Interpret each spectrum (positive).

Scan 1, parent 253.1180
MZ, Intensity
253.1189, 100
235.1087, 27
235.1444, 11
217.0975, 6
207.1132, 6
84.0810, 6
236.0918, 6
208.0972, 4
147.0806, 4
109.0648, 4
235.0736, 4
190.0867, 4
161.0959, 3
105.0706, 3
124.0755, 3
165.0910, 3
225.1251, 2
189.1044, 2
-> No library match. No formula scored well. Fragments with one fitting formula: 124.0755 C7H10NO+, 109.0648 C7H9O+, 105.0706 C8H9+, 84.0810 C5H10N+. Commonly read as 84.0810 (lysine or pipecolate immonium), though other structures fit. tR 1.9 min.

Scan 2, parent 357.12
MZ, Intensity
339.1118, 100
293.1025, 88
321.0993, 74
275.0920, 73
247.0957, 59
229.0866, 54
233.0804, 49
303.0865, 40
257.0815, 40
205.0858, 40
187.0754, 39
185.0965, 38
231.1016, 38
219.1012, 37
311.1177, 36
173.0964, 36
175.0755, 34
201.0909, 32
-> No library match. No formula scored well. tR 2.7 min.

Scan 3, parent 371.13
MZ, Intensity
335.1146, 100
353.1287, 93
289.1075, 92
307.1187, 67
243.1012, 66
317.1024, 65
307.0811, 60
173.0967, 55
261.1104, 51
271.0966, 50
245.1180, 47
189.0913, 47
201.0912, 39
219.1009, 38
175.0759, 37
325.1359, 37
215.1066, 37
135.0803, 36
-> Likely calcium adduct ion: CaC17H28O4Cl+. tR 3.0 min.

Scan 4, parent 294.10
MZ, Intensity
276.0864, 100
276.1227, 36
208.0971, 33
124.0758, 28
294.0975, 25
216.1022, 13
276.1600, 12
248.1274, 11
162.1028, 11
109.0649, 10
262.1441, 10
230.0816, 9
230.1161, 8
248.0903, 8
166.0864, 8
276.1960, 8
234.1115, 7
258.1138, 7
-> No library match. No formula scored well. Fragments with one fitting formula: 162.1028 C9H12N3+, 124.0758 C7H10NO+, 109.0649 C7H9O+. tR 3.7 min.

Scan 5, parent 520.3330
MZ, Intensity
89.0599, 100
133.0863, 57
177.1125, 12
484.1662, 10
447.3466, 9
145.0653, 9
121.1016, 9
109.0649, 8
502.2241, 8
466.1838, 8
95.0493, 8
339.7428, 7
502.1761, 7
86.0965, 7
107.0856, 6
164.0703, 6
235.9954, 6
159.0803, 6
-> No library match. No formula scored well. Fragments with one fitting formula: 121.1016 C9H13+, 109.0649 C7H9O+, 107.0856 C8H11+, 95.0493 C6H7O+, 89.0599 C4H9O2+, 86.0965 C5H12N+. Commonly read as 89.0599 (polyethylene glycol unit), though other structures fit. tR 4.2 min.

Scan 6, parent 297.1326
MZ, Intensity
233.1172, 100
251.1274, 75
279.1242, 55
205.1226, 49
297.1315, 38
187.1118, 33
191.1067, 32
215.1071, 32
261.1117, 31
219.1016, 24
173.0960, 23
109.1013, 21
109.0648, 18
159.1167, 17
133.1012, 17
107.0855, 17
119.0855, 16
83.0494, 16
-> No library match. No formula scored well. Fragments with one fitting formula: 159.1167 C12H15+, 119.0855 C9H11+, 109.1013 C8H13+, 109.0648 C7H9O+, 107.0855 C8H11+, 83.0494 C5H7O+. tR 5.3 min.

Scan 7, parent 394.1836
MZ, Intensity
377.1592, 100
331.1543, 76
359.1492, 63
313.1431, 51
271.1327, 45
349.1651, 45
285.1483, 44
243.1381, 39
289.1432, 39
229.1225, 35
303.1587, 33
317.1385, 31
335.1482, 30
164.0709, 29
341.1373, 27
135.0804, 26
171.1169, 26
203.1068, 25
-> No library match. No formula scored well. Fragments with one fitting formula: 171.1169 C13H15+, 135.0804 C9H11O+. tR 6.0 min.

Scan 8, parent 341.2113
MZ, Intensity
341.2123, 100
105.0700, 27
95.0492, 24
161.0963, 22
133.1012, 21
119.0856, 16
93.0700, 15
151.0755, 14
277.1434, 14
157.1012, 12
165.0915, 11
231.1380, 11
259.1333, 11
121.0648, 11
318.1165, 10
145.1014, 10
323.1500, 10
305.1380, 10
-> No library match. No formula scored well. Fragments with one fitting formula: 165.0915 C10H13O2+, 121.0648 C8H9O+, 119.0856 C9H11+, 105.0700 C8H9+, 95.0492 C6H7O+, 93.0700 C7H9+. tR 6.1 min.

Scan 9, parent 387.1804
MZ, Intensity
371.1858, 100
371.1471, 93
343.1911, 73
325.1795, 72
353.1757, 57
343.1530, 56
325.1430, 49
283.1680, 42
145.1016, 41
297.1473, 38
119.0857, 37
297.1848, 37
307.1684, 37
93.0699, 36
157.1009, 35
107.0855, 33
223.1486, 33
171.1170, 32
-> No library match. No formula scored well. Fragments with one fitting formula: 171.1170 C13H15+, 119.0857 C9H11+, 107.0855 C8H11+, 93.0699 C7H9+. tR 6.4 min.

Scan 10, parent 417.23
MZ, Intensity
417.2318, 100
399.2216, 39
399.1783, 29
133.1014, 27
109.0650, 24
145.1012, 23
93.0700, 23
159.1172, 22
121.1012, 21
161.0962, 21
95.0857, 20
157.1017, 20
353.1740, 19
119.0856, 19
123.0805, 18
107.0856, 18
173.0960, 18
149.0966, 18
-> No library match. No formula scored well. Fragments with one fitting formula: 159.1172 C12H15+, 149.0966 C10H13O+, 123.0805 C8H11O+, 121.1012 C9H13+, 119.0856 C9H11+, 109.0650 C7H9O+, 107.0856 C8H11+, 95.0857 C7H11+, 93.0700 C7H9+. tR 7.7 min.

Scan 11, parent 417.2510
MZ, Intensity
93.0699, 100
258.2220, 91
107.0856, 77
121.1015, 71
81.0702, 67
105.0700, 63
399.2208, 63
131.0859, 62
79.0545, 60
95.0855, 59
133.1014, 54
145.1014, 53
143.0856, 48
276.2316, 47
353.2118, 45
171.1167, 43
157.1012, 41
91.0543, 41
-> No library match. No formula scored well. Fragments with one fitting formula: 171.1167 C13H15+, 143.0856 C11H11+, 131.0859 C10H11+, 121.1015 C9H13+, 107.0856 C8H11+, 105.0700 C8H9+, 95.0855 C7H11+, 93.0699 C7H9+, 91.0543 C7H7+, 81.0702 C6H9+, 79.0545 C6H7+. Commonly read as 91.0543 (benzyl or tropylium), though other structures fit. tR 8.1 min.

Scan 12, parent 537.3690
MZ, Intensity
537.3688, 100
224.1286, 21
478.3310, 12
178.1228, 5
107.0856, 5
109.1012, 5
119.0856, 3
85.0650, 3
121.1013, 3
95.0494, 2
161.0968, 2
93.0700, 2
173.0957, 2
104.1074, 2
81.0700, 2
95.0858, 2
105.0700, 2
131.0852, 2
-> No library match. No formula scored well. Fragments with one fitting formula: 131.0852 C10H11+, 121.1013 C9H13+, 119.0856 C9H11+, 109.1012 C8H13+, 107.0856 C8H11+, 105.0700 C8H9+, 104.1074 C5H14NO+, 95.0858 C7H11+, 95.0494 C6H7O+, 93.0700 C7H9+, 85.0650 C5H9O+, 81.0700 C6H9+. tR 8.3 min.

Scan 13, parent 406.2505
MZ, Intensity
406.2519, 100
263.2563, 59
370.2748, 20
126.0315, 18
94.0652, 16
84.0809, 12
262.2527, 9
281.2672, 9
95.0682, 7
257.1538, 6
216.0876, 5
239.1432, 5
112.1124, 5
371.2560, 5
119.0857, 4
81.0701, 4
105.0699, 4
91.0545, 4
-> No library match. No formula scored well. Fragments with one fitting formula: 119.0857 C9H11+, 112.1124 C7H14N+, 105.0699 C8H9+, 94.0652 C6H8N+, 91.0545 C7H7+, 84.0809 C5H10N+, 81.0701 C6H9+. Commonly read as 84.0809 (lysine or pipecolate immonium), though other structures fit. tR 8.6 min.

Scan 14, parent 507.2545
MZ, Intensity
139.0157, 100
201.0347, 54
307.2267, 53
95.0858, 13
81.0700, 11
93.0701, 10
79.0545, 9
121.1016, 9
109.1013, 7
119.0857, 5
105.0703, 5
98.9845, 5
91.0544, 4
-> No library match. No formula scored well. Fragments with one fitting formula: 121.1016 C9H13+, 119.0857 C9H11+, 109.1013 C8H13+, 95.0858 C7H11+, 93.0701 C7H9+, 81.0700 C6H9+, 79.0545 C6H7+. tR 9.0 min.

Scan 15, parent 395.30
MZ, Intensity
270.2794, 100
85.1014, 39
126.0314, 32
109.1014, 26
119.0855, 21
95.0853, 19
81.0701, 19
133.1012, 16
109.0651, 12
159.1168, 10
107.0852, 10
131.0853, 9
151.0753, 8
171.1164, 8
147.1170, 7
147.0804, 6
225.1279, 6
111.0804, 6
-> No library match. No formula scored well. Fragments with one fitting formula: 171.1164 C13H15+, 159.1168 C12H15+, 147.1170 C11H15+, 131.0853 C10H11+, 119.0855 C9H11+, 111.0804 C7H11O+, 109.1014 C8H13+, 109.0651 C7H9O+, 107.0852 C8H11+, 95.0853 C7H11+, 85.1014 C6H13+, 81.0701 C6H9+. tR 9.2 min.

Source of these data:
Source given for the study: environmental samples
Instrument: Q Exactive
Sample metadata: latitude and longitude as deposited: 34.85 N, 121.47 W; extract: PPL solid-phase extraction, methanol elution; material: seawater dissolved organic matter; method: C18 reverse phase, positive ESI, Q Exactive
Study: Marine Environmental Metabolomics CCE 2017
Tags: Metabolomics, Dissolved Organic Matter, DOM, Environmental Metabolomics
